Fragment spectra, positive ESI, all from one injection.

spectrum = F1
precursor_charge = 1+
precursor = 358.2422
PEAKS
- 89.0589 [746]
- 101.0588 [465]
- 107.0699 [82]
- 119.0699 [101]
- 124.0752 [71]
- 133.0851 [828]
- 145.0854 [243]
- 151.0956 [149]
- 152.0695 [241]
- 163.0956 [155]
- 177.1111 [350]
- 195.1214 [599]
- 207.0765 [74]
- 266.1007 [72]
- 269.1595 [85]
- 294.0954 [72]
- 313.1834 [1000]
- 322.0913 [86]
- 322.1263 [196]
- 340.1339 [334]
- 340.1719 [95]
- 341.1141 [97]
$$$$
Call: Tentative composition C15H36NO8+. Estimated probability 0.85. RT 2.5 min.
Annotated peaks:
- 313.1834: C13H29O8+ (C2H7N lost)
- 195.1214: C8H19O5+ (C7H17NO3 lost)
- 177.1111: C8H17O4+ (C7H19NO4 lost)
- 163.0956: C7H15O4+ (C8H21NO4 lost)
- 152.0695: C8H10NO2+
- 151.0956: C6H15O4+
- 145.0854: C7H13O3+
- 133.0851: C6H13O3+
- 119.0699: C5H11O3+
- 107.0699: C4H11O3+
- 101.0588: C5H9O2+
- 89.0589: C4H9O2+

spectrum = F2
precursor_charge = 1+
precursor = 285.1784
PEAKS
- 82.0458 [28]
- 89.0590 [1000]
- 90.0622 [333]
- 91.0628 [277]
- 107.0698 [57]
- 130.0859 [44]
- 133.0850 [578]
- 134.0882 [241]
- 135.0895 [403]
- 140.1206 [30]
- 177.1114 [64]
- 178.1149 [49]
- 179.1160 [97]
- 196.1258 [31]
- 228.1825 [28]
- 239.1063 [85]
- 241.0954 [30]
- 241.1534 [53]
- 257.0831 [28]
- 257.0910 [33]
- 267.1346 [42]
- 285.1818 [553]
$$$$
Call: Low-mass fragments fit 133.0850 C6H13O3+, 107.0698 C4H11O3+, 89.0590 C4H9O2+. RT 2.6 min.

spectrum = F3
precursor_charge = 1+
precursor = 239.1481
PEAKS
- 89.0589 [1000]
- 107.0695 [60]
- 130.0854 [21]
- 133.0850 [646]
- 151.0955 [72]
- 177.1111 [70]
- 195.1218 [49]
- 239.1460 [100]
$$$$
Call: Tentatively pentaethylene glycol, OCCOCCOCCOCCOCCO (C10H22O6, [M+H]+). Estimated probability 0.61. RT 2.6 min.
Ranked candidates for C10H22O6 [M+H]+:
- 0.61 pentaethylene glycol, OCCOCCOCCOCCOCCO
- 0.39 other
Annotated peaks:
- 239.1460: C10H23O6+ (precursor)
- 195.1218: C8H19O5+ (C2H4O lost)
- 177.1111: C8H17O4+ (C2H6O2 lost)
- 151.0955: C6H15O4+ (C4H8O2 lost)
- 133.0850: C6H13O3+ (C4H10O3 lost)
- 107.0695: C4H11O3+ (C6H12O3 lost)
- 89.0589: C4H9O2+ (C6H14O4 lost)

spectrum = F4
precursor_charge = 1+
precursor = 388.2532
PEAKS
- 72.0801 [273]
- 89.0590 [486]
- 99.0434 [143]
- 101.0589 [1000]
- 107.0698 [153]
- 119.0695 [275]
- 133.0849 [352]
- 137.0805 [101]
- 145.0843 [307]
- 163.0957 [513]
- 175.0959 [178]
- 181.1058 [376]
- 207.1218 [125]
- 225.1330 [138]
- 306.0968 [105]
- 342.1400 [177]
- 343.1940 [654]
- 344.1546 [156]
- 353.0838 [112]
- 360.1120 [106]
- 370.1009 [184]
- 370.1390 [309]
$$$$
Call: Tentative composition C16H38NO9+. Estimated probability 0.78. RT 2.1 min.
Annotated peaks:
- 343.1940: C14H31O9+ (C2H7N lost)
- 207.1218: C9H19O5+ (C7H19NO4 lost)
- 181.1058: C7H17O5+
- 175.0959: C8H15O4+
- 163.0957: C7H15O4+
- 145.0843: C7H13O3+
- 137.0805: C5H13O4+
- 133.0849: C6H13O3+
- 119.0695: C5H11O3+
- 107.0698: C4H11O3+
- 101.0589: C5H9O2+
- 99.0434: C5H7O2+
- 89.0590: C4H9O2+

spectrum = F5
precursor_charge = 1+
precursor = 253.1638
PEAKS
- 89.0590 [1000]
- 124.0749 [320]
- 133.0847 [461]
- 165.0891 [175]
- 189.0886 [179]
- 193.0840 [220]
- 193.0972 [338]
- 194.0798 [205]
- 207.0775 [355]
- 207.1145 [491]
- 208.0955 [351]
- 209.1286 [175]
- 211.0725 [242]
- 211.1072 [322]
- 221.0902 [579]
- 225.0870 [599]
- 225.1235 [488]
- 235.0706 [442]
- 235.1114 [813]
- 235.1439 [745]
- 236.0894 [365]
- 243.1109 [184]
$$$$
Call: C11H25O6+; most likely C11H24O6 as [M+H]+. No structure assigned. RT 2.8 min.

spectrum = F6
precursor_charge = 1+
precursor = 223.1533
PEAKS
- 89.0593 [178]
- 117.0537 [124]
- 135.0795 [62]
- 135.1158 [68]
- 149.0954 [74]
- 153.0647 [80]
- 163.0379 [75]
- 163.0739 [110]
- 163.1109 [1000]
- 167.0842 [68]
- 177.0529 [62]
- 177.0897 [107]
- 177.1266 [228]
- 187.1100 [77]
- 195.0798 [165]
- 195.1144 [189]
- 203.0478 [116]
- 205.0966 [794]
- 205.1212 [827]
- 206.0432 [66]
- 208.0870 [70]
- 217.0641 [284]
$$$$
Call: The ion is C10H23O5+. A better scan would help confirm this. RT 2.9 min.

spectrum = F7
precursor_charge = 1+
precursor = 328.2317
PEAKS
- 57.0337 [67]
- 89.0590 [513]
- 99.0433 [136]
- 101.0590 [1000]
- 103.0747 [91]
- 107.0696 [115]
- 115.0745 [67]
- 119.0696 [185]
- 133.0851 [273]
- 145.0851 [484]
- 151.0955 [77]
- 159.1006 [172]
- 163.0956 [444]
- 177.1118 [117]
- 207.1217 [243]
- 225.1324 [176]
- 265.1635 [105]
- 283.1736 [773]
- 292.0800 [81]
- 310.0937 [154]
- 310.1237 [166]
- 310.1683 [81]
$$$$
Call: C14H34NO7+; most likely C14H30O7 as [M+NH4]+. No structure assigned. Estimated probability 0.77. RT 2.4 min.
Annotated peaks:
- 283.1736: C12H27O7+ (C2H7N lost)
- 265.1635: C12H25O6+ (C2H9NO lost)
- 225.1324: C9H21O6+ (C5H13NO lost)
- 177.1118: C8H17O4+ (C6H17NO3 lost)
- 163.0956: C7H15O4+ (C7H19NO3 lost)
- 159.1006: C8H15O3+ (C6H19NO4 lost)
- 151.0955: C6H15O4+ (C8H19NO3 lost)
- 145.0851: C7H13O3+ (C7H21NO4 lost)
- 133.0851: C6H13O3+ (C8H21NO4 lost)
- 119.0696: C5H11O3+
- 115.0745: C6H11O2+
- 107.0696: C4H11O3+
- 103.0747: C5H11O2+
- 101.0590: C5H9O2+
- 99.0433: C5H7O2+
- 89.0590: C4H9O2+
- 57.0337: C3H5O+

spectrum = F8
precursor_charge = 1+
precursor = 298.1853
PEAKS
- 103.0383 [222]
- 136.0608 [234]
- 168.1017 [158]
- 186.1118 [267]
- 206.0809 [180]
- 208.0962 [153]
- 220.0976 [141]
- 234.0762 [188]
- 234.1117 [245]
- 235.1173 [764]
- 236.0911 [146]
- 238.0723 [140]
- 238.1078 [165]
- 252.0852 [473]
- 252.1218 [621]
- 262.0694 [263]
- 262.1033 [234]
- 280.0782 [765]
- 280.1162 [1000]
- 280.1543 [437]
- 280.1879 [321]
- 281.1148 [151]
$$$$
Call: The ion is C12H28NO7+. A better scan would help confirm this. RT 2.1 min.

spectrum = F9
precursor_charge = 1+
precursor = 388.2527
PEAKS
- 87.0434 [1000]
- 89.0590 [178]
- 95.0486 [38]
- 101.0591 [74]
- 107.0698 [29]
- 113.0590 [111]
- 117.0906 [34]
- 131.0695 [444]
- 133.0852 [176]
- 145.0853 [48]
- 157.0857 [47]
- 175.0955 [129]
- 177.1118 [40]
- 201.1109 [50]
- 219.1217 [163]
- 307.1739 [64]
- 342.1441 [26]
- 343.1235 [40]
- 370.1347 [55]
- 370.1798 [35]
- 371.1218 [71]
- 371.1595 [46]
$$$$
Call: Tentatively Octaethylene glycol, OCCOCCOCCOCCOCCOCCOCCOCCO or a related isomer (C16H34O9, [M+NH4]+). Estimated probability 0.64. RT 2.7 min.
Ranked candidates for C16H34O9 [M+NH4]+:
- 0.45 Octaethylene glycol, OCCOCCOCCOCCOCCOCCOCCOCCO
- 0.55 other
Annotated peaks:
- 307.1739: C14H27O7+ (C2H11NO2 lost)
- 201.1109: C10H17O4+ (C6H21NO5 lost)
- 175.0955: C8H15O4+
- 157.0857: C8H13O3+
- 145.0853: C7H13O3+
- 133.0852: C6H13O3+
- 131.0695: C6H11O3+
- 113.0590: C6H9O2+
- 101.0591: C5H9O2+
- 89.0590: C4H9O2+
- 87.0434: C4H7O2+

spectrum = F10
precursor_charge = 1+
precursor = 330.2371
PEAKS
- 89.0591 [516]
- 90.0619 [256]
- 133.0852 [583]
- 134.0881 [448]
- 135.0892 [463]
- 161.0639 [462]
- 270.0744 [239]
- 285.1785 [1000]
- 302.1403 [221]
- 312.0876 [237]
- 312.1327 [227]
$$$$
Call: Neutral losses: C2H7N to 285.1785. Low-mass fragments fit 133.0852 C6H13O3+, 89.0591 C4H9O2+. RT 2.6 min.

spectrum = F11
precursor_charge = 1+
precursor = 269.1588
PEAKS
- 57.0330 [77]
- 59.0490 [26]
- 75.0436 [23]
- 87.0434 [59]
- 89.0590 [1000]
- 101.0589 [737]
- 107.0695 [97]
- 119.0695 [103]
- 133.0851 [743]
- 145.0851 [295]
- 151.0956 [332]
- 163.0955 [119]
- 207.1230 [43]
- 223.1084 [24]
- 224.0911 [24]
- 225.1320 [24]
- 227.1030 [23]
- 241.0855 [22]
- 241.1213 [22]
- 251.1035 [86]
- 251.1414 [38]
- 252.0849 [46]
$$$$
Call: Ranked ion formulas (unconfirmed): C11H25O7+ (81% of fragment height). If right, neutral C11H24O7, [M+H]+. Under C11H25O7+: assigned ions: 163.0955 C7H15O4+, 151.0956 C6H15O4+, 145.0851 C7H13O3+, 133.0851 C6H13O3+, 119.0695 C5H11O3+, 107.0695 C4H11O3+, 101.0589 C5H9O2+, 89.0590 C4H9O2+, 87.0434 C4H7O2+, 57.0330 C3H5O+. RT 2.1 min.

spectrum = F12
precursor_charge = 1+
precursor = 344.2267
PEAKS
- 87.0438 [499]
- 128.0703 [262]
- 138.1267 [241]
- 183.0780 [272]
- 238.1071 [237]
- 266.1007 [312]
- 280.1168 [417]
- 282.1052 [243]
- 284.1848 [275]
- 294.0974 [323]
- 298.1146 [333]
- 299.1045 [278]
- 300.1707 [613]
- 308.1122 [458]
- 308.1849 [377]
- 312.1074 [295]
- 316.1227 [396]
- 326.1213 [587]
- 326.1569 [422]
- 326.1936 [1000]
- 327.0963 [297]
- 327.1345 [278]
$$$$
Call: Tentative composition C14H34NO8+. A better scan would help confirm this. RT 2.8 min.

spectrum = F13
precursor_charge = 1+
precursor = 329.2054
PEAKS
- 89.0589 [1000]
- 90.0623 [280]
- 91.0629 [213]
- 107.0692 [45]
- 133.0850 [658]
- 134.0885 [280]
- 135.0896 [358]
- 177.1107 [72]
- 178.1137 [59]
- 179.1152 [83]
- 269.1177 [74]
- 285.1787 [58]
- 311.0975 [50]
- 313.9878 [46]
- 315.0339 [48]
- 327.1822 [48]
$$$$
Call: Low-mass fragments fit 133.0850 C6H13O3+, 89.0589 C4H9O2+. RT 3.0 min.

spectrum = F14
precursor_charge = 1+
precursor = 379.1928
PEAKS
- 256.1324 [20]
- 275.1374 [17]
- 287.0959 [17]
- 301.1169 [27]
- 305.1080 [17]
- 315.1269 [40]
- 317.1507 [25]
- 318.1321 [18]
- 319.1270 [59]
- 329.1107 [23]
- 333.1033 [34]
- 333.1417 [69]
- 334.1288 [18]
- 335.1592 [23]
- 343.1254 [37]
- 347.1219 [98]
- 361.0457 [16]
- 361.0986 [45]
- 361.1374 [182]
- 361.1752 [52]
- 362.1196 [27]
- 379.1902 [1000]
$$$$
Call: Likely calcium adduct ion: CaC15H35N2O4S+. Estimated probability 0.57. RT 2.9 min.

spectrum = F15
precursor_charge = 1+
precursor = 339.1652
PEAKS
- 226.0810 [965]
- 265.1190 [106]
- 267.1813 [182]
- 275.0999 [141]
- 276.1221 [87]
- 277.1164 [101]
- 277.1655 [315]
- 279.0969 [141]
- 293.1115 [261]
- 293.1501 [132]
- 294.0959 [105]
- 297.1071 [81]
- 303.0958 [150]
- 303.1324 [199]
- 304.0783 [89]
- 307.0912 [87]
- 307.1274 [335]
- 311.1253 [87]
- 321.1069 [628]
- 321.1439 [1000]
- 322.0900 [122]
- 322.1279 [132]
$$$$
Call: Not annotated. RT 2.3 min.

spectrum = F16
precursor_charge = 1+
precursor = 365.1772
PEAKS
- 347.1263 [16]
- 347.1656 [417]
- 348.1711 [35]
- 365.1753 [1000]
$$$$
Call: Neutral losses: H2O to 347.1656. Ranked ion formulas (unconfirmed): C20H29O4S+ (55% of fragment height). RT 2.7 min.

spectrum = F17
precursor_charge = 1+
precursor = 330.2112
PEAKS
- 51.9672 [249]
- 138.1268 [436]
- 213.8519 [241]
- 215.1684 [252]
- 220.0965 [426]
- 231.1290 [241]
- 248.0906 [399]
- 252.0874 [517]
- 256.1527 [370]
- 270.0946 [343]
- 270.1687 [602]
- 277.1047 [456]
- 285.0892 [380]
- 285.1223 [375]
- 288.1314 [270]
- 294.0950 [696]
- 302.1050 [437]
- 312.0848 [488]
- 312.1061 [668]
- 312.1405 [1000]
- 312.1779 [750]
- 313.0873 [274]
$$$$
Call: Tentative composition C13H32NO8+. Another ion of the same compound would help confirm this. RT 2.3 min.

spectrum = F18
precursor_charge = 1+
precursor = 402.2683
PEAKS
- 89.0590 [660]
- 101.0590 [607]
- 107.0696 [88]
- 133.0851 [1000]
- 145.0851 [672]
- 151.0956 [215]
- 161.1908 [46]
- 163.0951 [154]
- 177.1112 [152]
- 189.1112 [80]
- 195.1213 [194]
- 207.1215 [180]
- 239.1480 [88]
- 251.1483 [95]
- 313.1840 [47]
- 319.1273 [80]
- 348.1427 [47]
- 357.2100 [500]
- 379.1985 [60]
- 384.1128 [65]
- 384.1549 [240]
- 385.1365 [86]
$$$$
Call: C17H40NO9+; most likely C17H36O9 as [M+NH4]+. No structure assigned. Estimated probability 0.90. RT 2.7 min.
Annotated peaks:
- 357.2100: C15H33O9+ (C2H7N lost)
- 313.1840: C13H29O8+ (C4H11NO lost)
- 239.1480: C10H23O6+ (C7H17NO3 lost)
- 207.1215: C9H19O5+ (C8H21NO4 lost)
- 195.1213: C8H19O5+
- 189.1112: C9H17O4+
- 177.1112: C8H17O4+
- 163.0951: C7H15O4+
- 151.0956: C6H15O4+
- 145.0851: C7H13O3+
- 133.0851: C6H13O3+
- 107.0696: C4H11O3+
- 101.0590: C5H9O2+
- 89.0590: C4H9O2+

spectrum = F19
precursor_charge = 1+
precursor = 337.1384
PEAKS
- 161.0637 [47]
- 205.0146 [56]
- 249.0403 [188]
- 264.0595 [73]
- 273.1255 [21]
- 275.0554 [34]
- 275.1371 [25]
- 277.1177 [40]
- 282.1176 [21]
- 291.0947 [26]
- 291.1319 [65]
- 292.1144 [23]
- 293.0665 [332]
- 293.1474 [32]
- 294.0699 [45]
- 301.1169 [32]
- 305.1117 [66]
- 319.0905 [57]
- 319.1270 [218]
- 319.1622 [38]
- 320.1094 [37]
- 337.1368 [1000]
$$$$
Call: The ion is C16H21N2O6+. A better scan would help confirm this. RT 2.6 min.

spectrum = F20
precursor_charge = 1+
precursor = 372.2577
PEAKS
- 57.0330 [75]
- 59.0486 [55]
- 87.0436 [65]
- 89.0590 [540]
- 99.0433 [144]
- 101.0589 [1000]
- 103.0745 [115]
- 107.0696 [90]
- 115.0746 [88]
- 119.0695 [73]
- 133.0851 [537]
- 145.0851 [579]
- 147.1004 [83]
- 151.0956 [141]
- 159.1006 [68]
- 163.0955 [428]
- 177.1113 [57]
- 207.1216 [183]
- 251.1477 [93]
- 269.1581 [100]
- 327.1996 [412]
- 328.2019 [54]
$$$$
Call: C16H38NO8+; most likely C16H34O8 as [M+NH4]+. No structure assigned. Estimated probability 0.85. RT 2.8 min.
Annotated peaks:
- 327.1996: C14H31O8+ (C2H7N lost)
- 269.1581: C11H25O7+ (C5H13NO lost)
- 177.1113: C8H17O4+ (C8H21NO4 lost)
- 163.0955: C7H15O4+
- 159.1006: C8H15O3+
- 151.0956: C6H15O4+
- 147.1004: C7H15O3+
- 145.0851: C7H13O3+
- 133.0851: C6H13O3+
- 119.0695: C5H11O3+
- 115.0746: C6H11O2+
- 107.0696: C4H11O3+
- 103.0745: C5H11O2+
- 101.0589: C5H9O2+
- 99.0433: C5H7O2+
- 89.0590: C4H9O2+
- 87.0436: C4H7O2+
- 59.0486: C3H7O+
- 57.0330: C3H5O+

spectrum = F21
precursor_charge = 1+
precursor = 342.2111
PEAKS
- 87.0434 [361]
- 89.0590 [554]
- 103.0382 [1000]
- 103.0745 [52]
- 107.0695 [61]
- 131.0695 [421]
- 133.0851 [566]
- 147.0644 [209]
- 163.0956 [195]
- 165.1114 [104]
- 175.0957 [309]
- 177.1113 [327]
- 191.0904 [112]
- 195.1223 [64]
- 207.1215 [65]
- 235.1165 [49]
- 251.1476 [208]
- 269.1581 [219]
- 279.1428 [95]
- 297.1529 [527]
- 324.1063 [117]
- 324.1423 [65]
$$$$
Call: Tentatively CCOC(=O)COCCOCCOCCOCCOCCO or a related isomer (C14H28O8, [M+NH4]+). Estimated probability 0.51. RT 2.7 min.
Ranked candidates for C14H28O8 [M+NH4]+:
- 0.42 CCOC(=O)COCCOCCOCCOCCOCCO
- 0.58 other
Annotated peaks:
- 297.1529: C12H25O8+ (C2H7N lost)
- 279.1428: C12H23O7+ (C2H9NO lost)
- 269.1581: C11H25O7+ (C3H7NO lost)
- 251.1476: C11H23O6+ (C3H9NO2 lost)
- 207.1215: C9H19O5+ (C5H13NO3 lost)
- 195.1223: C8H19O5+ (C6H13NO3 lost)
- 177.1113: C8H17O4+ (C6H15NO4 lost)
- 175.0957: C8H15O4+ (C6H17NO4 lost)
- 165.1114: C7H17O4+ (C7H15NO4 lost)
- 163.0956: C7H15O4+ (C7H17NO4 lost)
- 147.0644: C6H11O4+ (C8H21NO4 lost)
- 133.0851: C6H13O3+
- 131.0695: C6H11O3+
- 107.0695: C4H11O3+
- 103.0745: C5H11O2+
- 103.0382: C4H7O3+
- 89.0590: C4H9O2+
- 87.0434: C4H7O2+

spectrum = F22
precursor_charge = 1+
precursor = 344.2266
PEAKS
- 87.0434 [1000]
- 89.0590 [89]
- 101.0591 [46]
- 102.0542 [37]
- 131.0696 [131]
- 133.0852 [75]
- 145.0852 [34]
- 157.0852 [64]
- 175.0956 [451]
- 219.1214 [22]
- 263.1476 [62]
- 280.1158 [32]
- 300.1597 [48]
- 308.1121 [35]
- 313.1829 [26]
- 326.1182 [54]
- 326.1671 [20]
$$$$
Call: Likely heptaethylene glycol, OCCOCCOCCOCCOCCOCCOCCO (C14H30O8, [M+NH4]+). Estimated probability 0.79. RT 2.4 min.
Ranked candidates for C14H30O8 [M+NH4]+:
- 0.79 heptaethylene glycol, OCCOCCOCCOCCOCCOCCOCCO
- 0.21 other
Annotated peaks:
- 263.1476: C12H23O6+ (C2H11NO2 lost)
- 175.0956: C8H15O4+ (C6H19NO4 lost)
- 157.0852: C8H13O3+ (C6H21NO5 lost)
- 133.0852: C6H13O3+ (*CCOCCOCCO)
- 131.0696: C6H11O3+
- 101.0591: C5H9O2+
- 89.0590: C4H9O2+ (*CCOCCO)
- 87.0434: C4H7O2+

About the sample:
Source given for the study: environmental samples
Instrument: LTQ Orbitrap Elite
Sample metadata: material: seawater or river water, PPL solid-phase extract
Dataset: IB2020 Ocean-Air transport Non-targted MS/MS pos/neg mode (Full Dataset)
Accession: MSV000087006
